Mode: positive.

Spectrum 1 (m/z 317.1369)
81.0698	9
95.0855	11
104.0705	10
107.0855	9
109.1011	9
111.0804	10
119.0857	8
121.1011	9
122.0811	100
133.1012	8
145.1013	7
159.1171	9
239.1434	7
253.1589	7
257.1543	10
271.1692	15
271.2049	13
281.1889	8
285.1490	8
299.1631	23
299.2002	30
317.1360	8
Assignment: Best ion formula, uncertain: C16H22NaO5+. Another ion of the same compound would help confirm this. tR 1033 s.

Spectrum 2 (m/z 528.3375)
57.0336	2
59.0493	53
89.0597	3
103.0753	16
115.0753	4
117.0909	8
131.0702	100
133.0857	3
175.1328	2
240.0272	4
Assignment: Likely formula C24H46O11 ([M+NH4]+, ion C24H50NO11+). Estimated probability 0.88. tR 1035 s.
Annotated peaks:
  59.0493 C3H7O+
  103.0753 C5H11O2+
  115.0753 C6H11O2+
  117.0909 C6H13O2+
  131.0702 C6H11O3+

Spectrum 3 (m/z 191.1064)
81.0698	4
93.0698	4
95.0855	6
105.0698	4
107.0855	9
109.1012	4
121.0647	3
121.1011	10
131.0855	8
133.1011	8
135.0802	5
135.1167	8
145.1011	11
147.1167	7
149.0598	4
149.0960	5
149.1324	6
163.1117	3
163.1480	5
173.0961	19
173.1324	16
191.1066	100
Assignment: Likely formula C12H14O2 ([M+H]+, ion C12H15O2+). Estimated probability 0.75. tR 1036 s.
Candidates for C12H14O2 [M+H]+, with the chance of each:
  Ligustilide, CCCC=C1OC(=O)C2=C1CCC=C2 0.36
  something else 0.64
Annotated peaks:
  81.0698 C6H9+
  93.0698 C7H9+
  95.0855 C7H11+
  105.0698 C8H9+
  107.0855 C8H11+
  109.1012 C8H13+
  121.0647 C8H9O+
  121.1011 C9H13+
  131.0855 C10H11+
  133.1011 C10H13+
  135.0802 C9H11O+
  135.1167 C10H15+
  145.1011 C11H13+
  147.1167 C11H15+
  149.0598 C9H9O2+
  149.0960 C10H13O+
  163.1117 C11H15O+
  173.0961 C12H13O+
  191.1066 precursor

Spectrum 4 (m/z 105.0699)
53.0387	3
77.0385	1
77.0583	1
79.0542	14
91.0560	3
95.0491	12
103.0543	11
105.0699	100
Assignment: Ion formula C8H9+; adduct and structure open. tR 1038 s.

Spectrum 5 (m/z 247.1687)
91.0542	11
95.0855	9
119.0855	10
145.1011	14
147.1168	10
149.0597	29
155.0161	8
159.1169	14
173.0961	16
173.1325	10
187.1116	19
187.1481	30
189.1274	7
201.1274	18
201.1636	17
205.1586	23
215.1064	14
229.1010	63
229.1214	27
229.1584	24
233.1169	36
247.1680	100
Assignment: Ion formula C16H23O2+; adduct and structure open. Estimated probability 0.99. tR 1038 s.
Annotated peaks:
  91.0542 C7H7+
  95.0855 C7H11+
  119.0855 C9H11+
  145.1011 C11H13+
  147.1168 C11H15+
  149.0597 C9H9O2+
  159.1169 C12H15+
  173.0961 C12H13O+
  173.1325 C13H17+
  187.1116 C13H15O+
  187.1481 C14H19+
  189.1274 C13H17O+
  201.1274 C14H17O+
  201.1636 C15H21+
  205.1586 C14H21O+
  229.1584 C16H21O+
  247.1680 precursor

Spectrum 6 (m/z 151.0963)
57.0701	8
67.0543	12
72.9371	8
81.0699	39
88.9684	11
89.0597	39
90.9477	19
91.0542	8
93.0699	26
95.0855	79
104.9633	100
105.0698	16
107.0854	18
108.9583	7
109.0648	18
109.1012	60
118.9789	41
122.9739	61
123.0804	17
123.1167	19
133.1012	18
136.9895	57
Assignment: Likely formula C6H14O4 ([M+H]+, ion C6H15O4+). Much of the strong signal is not assigned to this ion. tR 1038 s.

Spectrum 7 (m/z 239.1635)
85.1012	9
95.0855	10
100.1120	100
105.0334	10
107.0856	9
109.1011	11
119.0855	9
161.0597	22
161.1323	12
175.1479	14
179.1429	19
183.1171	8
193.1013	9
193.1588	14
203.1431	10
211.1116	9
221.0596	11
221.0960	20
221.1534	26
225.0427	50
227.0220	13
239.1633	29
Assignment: Best ion formula, uncertain: C14H23O3+. tR 1039 s.

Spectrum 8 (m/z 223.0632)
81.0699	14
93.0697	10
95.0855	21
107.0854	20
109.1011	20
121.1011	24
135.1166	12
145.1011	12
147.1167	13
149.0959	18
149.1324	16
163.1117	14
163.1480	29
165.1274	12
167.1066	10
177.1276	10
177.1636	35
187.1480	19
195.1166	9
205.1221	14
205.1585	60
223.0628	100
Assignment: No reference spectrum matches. No confident formula. Low-mass fragments fit 107.0854 C8H11+, 95.0855 C7H11+, 93.0697 C7H9+, 81.0699 C6H9+. tR 1039 s.

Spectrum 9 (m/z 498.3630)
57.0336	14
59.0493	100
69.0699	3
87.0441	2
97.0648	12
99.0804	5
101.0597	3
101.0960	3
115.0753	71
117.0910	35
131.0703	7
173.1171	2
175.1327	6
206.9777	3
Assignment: Likely formula C24H48O9 ([M+NH4]+, ion C24H52NO9+). Likely class: Organooxygen compounds. Estimated probability 0.87. tR 1040 s.
Annotated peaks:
  57.0336 C3H5O+
  59.0493 C3H7O+
  97.0648 C6H9O+
  99.0804 C6H11O+
  115.0753 C6H11O2+
  117.0910 C6H13O2+
  131.0703 C6H11O3+
  175.1327 C9H19O3+

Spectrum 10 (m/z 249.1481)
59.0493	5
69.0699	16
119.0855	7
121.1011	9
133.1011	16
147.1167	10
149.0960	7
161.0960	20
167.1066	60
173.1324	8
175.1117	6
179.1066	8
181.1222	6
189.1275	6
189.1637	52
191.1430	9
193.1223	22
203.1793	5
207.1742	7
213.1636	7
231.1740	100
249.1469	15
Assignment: Likely formula C15H20O3 ([M+H]+, ion C15H21O3+). Estimated probability 0.90. tR 1041 s.
Annotated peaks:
  59.0493 C3H7O+
  69.0699 C5H9+
  119.0855 C9H11+
  121.1011 C9H13+
  133.1011 C10H13+
  147.1167 C11H15+
  149.0960 C10H13O+
  161.0960 C11H13O+
  167.1066 C10H15O2+
  173.1324 C13H17+
  175.1117 C12H15O+
  179.1066 C11H15O2+
  181.1222 C11H17O2+
  189.1275 C13H17O+
  191.1430 C13H19O+
  193.1223 C12H17O2+
  249.1469 precursor

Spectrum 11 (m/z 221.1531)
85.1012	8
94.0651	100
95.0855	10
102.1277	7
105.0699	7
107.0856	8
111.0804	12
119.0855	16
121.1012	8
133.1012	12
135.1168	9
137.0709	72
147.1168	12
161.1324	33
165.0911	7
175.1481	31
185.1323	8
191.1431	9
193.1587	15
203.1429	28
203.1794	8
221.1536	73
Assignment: Ion formula C14H21O2+; adduct and structure open. tR 1042 s.

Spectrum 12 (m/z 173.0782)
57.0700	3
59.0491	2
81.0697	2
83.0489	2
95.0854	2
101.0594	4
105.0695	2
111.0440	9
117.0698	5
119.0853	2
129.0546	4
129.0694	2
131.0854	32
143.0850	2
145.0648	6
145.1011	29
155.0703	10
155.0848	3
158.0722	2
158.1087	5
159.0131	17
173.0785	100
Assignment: Best ion formula, uncertain: C6H14NaO4+. Another ion of the same compound would help confirm this. tR 1043 s.

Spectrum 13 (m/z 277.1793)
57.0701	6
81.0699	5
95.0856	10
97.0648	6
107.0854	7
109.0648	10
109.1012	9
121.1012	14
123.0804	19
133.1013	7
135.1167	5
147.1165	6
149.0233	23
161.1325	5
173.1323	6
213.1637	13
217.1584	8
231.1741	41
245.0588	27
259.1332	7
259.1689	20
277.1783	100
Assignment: Likely formula C17H24O3 ([M+H]+, ion C17H25O3+). Estimated probability 0.84. tR 1043 s.
Candidates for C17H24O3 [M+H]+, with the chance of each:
  13-Keto-8(14)-Podocarpen-18-oic acid, CC1(C(=O)O)CCCC2(C)C3CCC(=O)C=C3CCC12 0.26
  CC(=O)OC1CC2C(C)(C)CCCC2(C)c2occc21 0.06
  Cc1coc2c1C(CC(=O)O)C1(C)C(C)CCCC1C2 0.04
  something else 0.64
Annotated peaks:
  57.0701 C4H9+
  81.0699 C6H9+
  95.0856 C7H11+
  97.0648 C6H9O+
  107.0854 C8H11+
  109.0648 C7H9O+
  109.1012 C8H13+
  121.1012 C9H13+
  123.0804 C8H11O+
  133.1013 C10H13+
  135.1167 C10H15+
  147.1165 C11H15+
  149.0233 C8H5O3+
  161.1325 C12H17+
  173.1323 C13H17+
  213.1637 C16H21+
  217.1584 C15H21O+
  231.1741 C16H23O+
  259.1689 C17H23O2+
  277.1783 precursor

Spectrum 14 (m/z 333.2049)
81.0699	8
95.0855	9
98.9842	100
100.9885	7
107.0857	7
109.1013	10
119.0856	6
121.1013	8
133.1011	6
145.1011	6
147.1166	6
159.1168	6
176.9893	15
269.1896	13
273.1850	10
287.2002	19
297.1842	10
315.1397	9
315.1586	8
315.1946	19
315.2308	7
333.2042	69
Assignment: Ion formula C20H29O4+; adduct and structure open. tR 1044 s.

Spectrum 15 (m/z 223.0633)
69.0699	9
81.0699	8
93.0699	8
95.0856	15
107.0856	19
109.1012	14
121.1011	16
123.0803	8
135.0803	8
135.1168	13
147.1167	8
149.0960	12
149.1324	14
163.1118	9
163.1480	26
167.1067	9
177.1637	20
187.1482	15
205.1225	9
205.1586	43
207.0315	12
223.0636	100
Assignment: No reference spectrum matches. No confident formula. Low-mass fragments fit 107.0856 C8H11+, 95.0856 C7H11+, 93.0699 C7H9+, 81.0699 C6H9+, 69.0699 C5H9+. tR 1050 s.

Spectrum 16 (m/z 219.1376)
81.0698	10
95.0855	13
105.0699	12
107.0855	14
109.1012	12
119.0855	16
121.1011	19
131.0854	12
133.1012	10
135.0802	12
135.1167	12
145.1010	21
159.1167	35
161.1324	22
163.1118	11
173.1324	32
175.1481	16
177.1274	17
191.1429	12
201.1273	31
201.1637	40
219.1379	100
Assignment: Ion formula C14H19O2+; adduct and structure open. Estimated probability 0.99. tR 1050 s.
Annotated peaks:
  81.0698 C6H9+
  95.0855 C7H11+
  105.0699 C8H9+
  107.0855 C8H11+
  109.1012 C8H13+
  119.0855 C9H11+
  121.1011 C9H13+
  131.0854 C10H11+
  133.1012 C10H13+
  135.0802 C9H11O+
  135.1167 C10H15+
  145.1010 C11H13+
  159.1167 C12H15+
  161.1324 C12H17+
  163.1118 C11H15O+
  173.1324 C13H17+
  175.1481 C13H19+
  177.1274 C12H17O+
  191.1429 C13H19O+
  201.1273 C14H17O+
  219.1379 precursor

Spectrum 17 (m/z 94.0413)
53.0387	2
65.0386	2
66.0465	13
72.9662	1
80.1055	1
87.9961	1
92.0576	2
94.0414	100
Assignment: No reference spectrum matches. No confident formula. Precursor loses CO to 66.0465. Low-mass fragments fit 65.0386 C5H5+, 53.0387 C4H5+. tR 1051 s.

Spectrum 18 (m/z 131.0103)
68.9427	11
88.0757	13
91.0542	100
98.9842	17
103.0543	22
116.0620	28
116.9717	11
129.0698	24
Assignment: Reads as inorganic or metal-containing ion. A better scan would help confirm this. Estimated probability 0.78. tR 1053 s.

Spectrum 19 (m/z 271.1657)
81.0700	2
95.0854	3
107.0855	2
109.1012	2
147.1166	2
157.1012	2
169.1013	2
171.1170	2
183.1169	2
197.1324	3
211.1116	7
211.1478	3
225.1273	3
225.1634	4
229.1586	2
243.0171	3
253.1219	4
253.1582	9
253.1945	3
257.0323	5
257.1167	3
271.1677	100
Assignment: Ion formula C16H24NaO2+; adduct and structure open. Another ion of the same compound would help confirm this. tR 1058 s.

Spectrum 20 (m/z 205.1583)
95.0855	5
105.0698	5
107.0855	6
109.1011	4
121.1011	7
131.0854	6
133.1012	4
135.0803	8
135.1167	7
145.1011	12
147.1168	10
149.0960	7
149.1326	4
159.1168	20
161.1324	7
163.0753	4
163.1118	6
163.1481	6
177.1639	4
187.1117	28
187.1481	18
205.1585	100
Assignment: Ion formula C14H21O+; adduct and structure open. Estimated probability 1.00. tR 1059 s.
Annotated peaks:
  95.0855 C7H11+
  105.0698 C8H9+
  107.0855 C8H11+
  109.1011 C8H13+
  121.1011 C9H13+
  131.0854 C10H11+
  133.1012 C10H13+
  135.0803 C9H11O+
  135.1167 C10H15+
  145.1011 C11H13+
  147.1168 C11H15+
  149.0960 C10H13O+
  149.1326 C11H17+
  159.1168 C12H15+
  161.1324 C12H17+
  163.1118 C11H15O+
  163.1481 C12H19+
  177.1639 C13H21+
  187.1481 C14H19+
  205.1585 precursor

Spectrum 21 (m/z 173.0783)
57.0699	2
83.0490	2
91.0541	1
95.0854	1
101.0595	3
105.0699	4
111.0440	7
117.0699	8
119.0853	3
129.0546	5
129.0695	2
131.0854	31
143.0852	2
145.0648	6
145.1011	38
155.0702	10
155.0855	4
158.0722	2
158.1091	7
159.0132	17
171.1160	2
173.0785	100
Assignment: Best ion formula, uncertain: C6H14NaO4+. Another ion of the same compound would help confirm this. tR 1059 s.

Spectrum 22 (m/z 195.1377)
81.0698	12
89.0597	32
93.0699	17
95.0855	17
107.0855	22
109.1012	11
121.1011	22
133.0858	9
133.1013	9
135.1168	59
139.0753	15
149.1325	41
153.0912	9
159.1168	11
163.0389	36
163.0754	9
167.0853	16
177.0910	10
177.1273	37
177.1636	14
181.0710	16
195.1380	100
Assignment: Likely formula C12H18O2 ([M+H]+, ion C12H19O2+). Estimated probability 0.90. tR 1059 s.
Annotated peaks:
  81.0698 C6H9+
  93.0699 C7H9+
  95.0855 C7H11+
  107.0855 C8H11+
  109.1012 C8H13+
  121.1011 C9H13+
  133.1013 C10H13+
  135.1168 C10H15+
  139.0753 C8H11O2+
  149.1325 C11H17+
  153.0912 C9H13O2+
  159.1168 C12H15+
  177.1273 C12H17O+
  195.1380 precursor

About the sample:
MS platform: Q Exactive HF
Study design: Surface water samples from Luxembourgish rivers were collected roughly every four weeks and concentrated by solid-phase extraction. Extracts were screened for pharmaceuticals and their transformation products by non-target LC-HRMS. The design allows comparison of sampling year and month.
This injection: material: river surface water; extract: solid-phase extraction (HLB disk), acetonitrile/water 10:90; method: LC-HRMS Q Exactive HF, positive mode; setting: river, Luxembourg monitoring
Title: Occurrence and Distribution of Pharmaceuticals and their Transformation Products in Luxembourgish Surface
